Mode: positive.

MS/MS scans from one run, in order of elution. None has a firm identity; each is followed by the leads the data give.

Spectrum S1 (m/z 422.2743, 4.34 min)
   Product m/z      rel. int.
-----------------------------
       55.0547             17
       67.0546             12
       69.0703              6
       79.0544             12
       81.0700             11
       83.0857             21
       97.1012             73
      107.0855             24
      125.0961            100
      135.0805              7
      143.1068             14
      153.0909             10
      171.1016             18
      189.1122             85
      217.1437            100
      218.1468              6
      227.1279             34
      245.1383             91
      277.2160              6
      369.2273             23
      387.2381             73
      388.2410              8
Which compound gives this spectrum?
Ion formula probably C20H40NO8+.
Assigned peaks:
  55.0547 = C4H7+
  67.0546 = C5H7+
  69.0703 = C5H9+
  79.0544 = C6H7+
  81.0700 = C6H9+
  83.0857 = C6H11+
  97.1012 = C7H13+
  107.0855 = C8H11+
  125.0961 = C8H13O+
  135.0805 = C9H11O+
  143.1068 = C8H15O2+
  153.0909 = C9H13O2+
  171.1016 = C9H15O3+
  189.1122 = C9H17O4+
  217.1437 = C11H21O4+
  227.1279 = C12H19O4+ (C8H21NO4 lost)
  245.1383 = C12H21O5+ (C8H19NO3 lost)
  277.2160 = C18H29O2+ (C2H11NO6 lost)
  369.2273 = C20H33O6+ (2 H2O + NH3 lost)
  387.2381 = C20H35O7+ (H2O + NH3 lost)

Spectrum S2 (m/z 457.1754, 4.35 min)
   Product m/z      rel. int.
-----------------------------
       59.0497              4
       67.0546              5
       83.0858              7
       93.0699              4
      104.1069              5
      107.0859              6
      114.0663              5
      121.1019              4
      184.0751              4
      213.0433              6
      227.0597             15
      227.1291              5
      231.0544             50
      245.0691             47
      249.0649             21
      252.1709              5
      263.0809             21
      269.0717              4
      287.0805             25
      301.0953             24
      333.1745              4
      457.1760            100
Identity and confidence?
Formula candidates: C19H29N4O7S+ 0.11. Fragments with one fitting formula: 121.1019 C9H13+, 107.0859 C8H11+, 104.1069 C5H14NO+, 93.0699 C7H9+, 83.0858 C6H11+, 67.0546 C5H7+, 59.0497 C3H7O+.

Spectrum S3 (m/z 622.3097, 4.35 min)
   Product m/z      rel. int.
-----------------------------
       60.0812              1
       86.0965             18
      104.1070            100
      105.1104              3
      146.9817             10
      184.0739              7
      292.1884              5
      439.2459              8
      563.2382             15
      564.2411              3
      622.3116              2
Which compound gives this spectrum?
Tentatively the lipid PC 22:5;O (C30H50NO9P, [M+Na]+).
Assigned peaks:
  86.0965 = C5H12N+
  104.1070 = C5H14NO+
  146.9817 = C2H5NaO4P+
  292.1884 = C15H27NNaO3+
  563.2382 = C27H41NaO9P+ (C3H9N lost)
  622.3116 = C30H50NNaO9P+ (precursor)

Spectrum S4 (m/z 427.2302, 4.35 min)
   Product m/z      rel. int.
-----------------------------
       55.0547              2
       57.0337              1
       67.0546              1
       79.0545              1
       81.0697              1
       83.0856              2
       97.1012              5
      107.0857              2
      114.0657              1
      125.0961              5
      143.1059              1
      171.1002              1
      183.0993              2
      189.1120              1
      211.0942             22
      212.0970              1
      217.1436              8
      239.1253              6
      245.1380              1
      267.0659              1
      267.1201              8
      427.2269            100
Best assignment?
Formula candidates: C20H36NaO8+ 0.15. Fragments with one fitting formula: 107.0857 C8H11+, 97.1012 C7H13+, 83.0856 C6H11+, 79.0545 C6H7+, 67.0546 C5H7+, 55.0547 C4H7+.

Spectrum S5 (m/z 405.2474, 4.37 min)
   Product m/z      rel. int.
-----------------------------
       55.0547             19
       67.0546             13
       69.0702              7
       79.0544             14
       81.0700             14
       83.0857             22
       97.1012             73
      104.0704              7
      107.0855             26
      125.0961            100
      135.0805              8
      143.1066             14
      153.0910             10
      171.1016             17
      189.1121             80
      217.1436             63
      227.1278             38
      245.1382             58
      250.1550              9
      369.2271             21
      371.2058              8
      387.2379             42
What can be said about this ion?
Ion formula probably C20H37O8+.
Assigned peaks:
  55.0547 = C4H7+
  67.0546 = C5H7+
  69.0702 = C5H9+
  79.0544 = C6H7+
  81.0700 = C6H9+
  83.0857 = C6H11+
  97.1012 = C7H13+
  107.0855 = C8H11+
  125.0961 = C8H13O+
  135.0805 = C9H11O+
  143.1066 = C8H15O2+
  153.0910 = C9H13O2+
  171.1016 = C9H15O3+
  189.1121 = C9H17O4+
  217.1436 = C11H21O4+ (C9H16O4 lost)
  227.1278 = C12H19O4+ (C8H18O4 lost)
  245.1382 = C12H21O5+ (C8H16O3 lost)
  369.2271 = C20H33O6+ (2 H2O lost)
  371.2058 = C19H31O7+ (CH6O lost)
  387.2379 = C20H35O7+ (H2O lost)

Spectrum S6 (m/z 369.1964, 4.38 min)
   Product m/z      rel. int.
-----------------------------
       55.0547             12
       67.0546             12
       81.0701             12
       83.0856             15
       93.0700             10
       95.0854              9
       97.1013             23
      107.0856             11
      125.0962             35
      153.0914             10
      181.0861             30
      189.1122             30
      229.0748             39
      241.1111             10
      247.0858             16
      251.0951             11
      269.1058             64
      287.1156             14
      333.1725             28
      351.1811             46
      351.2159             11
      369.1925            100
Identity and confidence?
Fragments with one fitting formula: 107.0856 C8H11+, 97.1013 C7H13+, 95.0854 C7H11+, 93.0700 C7H9+, 83.0856 C6H11+, 81.0701 C6H9+, 67.0546 C5H7+, 55.0547 C4H7+.

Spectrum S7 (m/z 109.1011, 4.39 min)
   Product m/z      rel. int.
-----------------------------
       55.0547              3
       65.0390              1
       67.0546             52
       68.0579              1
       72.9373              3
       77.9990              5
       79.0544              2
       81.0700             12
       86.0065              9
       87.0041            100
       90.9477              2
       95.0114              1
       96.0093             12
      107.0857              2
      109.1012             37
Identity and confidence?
The ion is C8H13+. Possibly formed in the source. Much of the strong signal is not assigned to this ion.

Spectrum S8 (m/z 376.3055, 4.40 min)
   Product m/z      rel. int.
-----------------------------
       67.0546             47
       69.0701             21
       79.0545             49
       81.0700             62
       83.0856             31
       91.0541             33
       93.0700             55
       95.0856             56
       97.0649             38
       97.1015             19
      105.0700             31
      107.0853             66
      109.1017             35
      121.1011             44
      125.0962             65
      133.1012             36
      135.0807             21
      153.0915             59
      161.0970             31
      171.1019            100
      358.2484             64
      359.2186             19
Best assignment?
Formula candidates: C20H42NO5+ 0.79. If right, neutral C20H38O5, [M+NH4]+. Assuming C20H42NO5+: peaks explained: 171.1019 C9H15O3+, 161.0970 C11H13O+, 153.0915 C9H13O2+, 135.0807 C9H11O+, 133.1012 C10H13+, 125.0962 C8H13O+, 121.1011 C9H13+, 109.1017 C8H13+, 107.0853 C8H11+, 105.0700 C8H9+, 97.1015 C7H13+, 97.0649 C6H9O+, 95.0856 C7H11+, 93.0700 C7H9+, 91.0541 C7H7+, 83.0856 C6H11+, 81.0700 C6H9+, 79.0545 C6H7+, 69.0701 C5H9+, 67.0546 C5H7+.

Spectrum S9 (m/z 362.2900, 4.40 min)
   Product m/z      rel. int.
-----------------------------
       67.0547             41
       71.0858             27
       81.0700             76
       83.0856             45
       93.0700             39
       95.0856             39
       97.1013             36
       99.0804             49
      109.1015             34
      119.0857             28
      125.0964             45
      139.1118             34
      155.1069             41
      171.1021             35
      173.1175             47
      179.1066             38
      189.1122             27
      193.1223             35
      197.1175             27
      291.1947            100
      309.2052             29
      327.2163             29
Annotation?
Fragments with one fitting formula: 173.1175 C9H17O3+, 155.1069 C9H15O2+, 125.0964 C8H13O+, 119.0857 C9H11+, 109.1015 C8H13+, 97.1013 C7H13+, 95.0856 C7H11+, 93.0700 C7H9+, 83.0856 C6H11+, 81.0700 C6H9+, 71.0858 C5H11+, 67.0547 C5H7+.

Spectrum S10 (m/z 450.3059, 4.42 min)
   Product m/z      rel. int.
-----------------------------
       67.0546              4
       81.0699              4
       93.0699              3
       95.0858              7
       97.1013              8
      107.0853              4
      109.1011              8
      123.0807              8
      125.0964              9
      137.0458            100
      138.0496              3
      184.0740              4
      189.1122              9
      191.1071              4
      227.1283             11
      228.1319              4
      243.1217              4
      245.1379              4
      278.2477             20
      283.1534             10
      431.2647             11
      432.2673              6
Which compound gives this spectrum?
Ion formula probably C22H44NO8+. Another ion of the same compound would help confirm this.

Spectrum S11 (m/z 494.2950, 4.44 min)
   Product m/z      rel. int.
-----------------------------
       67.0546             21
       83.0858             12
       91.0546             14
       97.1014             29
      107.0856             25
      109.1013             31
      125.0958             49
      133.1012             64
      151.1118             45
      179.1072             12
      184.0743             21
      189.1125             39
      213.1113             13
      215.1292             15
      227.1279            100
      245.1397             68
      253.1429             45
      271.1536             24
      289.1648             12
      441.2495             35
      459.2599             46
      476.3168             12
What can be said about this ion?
Ion formula probably C23H44NO10+.
Assigned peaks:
  67.0546 = C5H7+
  83.0858 = C6H11+
  91.0546 = C7H7+
  97.1014 = C7H13+
  107.0856 = C8H11+
  109.1013 = C8H13+
  125.0958 = C8H13O+
  133.1012 = C10H13+
  151.1118 = C10H15O+
  179.1072 = C11H15O2+
  189.1125 = C9H17O4+
  213.1113 = C11H17O4+
  227.1279 = C12H19O4+
  245.1397 = C12H21O5+
  253.1429 = C14H21O4+
  271.1536 = C14H23O5+
  289.1648 = C14H25O6+
  441.2495 = C23H37O8+ (2 H2O + NH3 lost)
  459.2599 = C23H39O9+ (H2O + NH3 lost)

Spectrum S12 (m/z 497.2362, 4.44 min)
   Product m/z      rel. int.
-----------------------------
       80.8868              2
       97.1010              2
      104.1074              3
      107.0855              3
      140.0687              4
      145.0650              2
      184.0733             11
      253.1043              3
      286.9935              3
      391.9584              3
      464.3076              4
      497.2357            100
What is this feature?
Fragments with one fitting formula: 107.0855 C8H11+, 104.1074 C5H14NO+, 97.1010 C7H13+.

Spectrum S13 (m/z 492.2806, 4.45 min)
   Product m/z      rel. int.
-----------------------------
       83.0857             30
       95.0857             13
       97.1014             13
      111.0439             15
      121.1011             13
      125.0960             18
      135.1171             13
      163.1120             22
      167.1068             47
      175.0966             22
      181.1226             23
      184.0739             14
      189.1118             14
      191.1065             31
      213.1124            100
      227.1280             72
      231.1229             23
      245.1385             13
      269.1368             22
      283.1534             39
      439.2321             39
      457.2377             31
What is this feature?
Ion formula probably C23H42NO10+.
Assigned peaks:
  83.0857 = C6H11+
  95.0857 = C7H11+
  97.1014 = C7H13+
  111.0439 = C6H7O2+
  121.1011 = C9H13+
  125.0960 = C8H13O+
  135.1171 = C10H15+
  163.1120 = C11H15O+
  167.1068 = C10H15O2+
  175.0966 = C8H15O4+
  181.1226 = C11H17O2+
  184.0739 = C9H12O4+•
  189.1118 = C9H17O4+
  191.1065 = C12H15O2+
  213.1124 = C11H17O4+
  227.1280 = C12H19O4+
  231.1229 = C11H19O5+
  245.1385 = C12H21O5+
  283.1534 = C15H23O5+
  439.2321 = C23H35O8+ (2 H2O + NH3 lost)

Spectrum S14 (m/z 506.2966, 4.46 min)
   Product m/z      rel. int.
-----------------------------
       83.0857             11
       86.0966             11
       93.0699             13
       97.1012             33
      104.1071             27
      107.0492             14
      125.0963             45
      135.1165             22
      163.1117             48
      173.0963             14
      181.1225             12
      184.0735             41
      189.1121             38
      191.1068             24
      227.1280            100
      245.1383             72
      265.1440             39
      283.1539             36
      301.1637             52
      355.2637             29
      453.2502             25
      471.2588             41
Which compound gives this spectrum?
Formula candidates: C24H44NO10+ 0.72. Assuming C24H44NO10+: assigned ions: 471.2588 C24H39O9+, 453.2502 C24H37O8+, 301.1637 C15H25O6+, 283.1539 C15H23O5+, 265.1440 C15H21O4+, 245.1383 C12H21O5+, 227.1280 C12H19O4+, 191.1068 C12H15O2+, 189.1121 C9H17O4+, 181.1225 C11H17O2+, 173.0963 C12H13O+, 163.1117 C11H15O+, 135.1165 C10H15+, 125.0963 C8H13O+, 107.0492 C7H7O+, 97.1012 C7H13+, 93.0699 C7H9+, 83.0857 C6H11+. Precursor loses H2O + NH3 to 471.2588.

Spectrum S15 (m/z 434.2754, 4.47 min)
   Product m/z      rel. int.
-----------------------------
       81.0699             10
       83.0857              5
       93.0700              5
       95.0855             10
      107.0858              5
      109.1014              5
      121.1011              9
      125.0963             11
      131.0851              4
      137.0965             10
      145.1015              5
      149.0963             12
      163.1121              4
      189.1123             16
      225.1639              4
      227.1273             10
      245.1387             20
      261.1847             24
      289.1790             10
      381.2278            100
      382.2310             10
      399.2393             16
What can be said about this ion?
Formula candidates: C21H40NO8+ 0.64. If right, neutral C21H36O8, [M+NH4]+. Assuming C21H40NO8+: fragment formulas: 399.2393 C21H35O7+, 381.2278 C21H33O6+, 289.1790 C18H25O3+, 245.1387 C12H21O5+, 227.1273 C12H19O4+, 225.1639 C17H21+, 189.1123 C9H17O4+, 163.1121 C11H15O+, 149.0963 C10H13O+, 145.1015 C11H13+, 137.0965 C9H13O+, 131.0851 C10H11+, 125.0963 C8H13O+, 121.1011 C9H13+, 109.1014 C8H13+, 107.0858 C8H11+, 95.0855 C7H11+, 93.0700 C7H9+, 83.0857 C6H11+, 81.0699 C6H9+. Precursor loses H2O + NH3 to 399.2393.
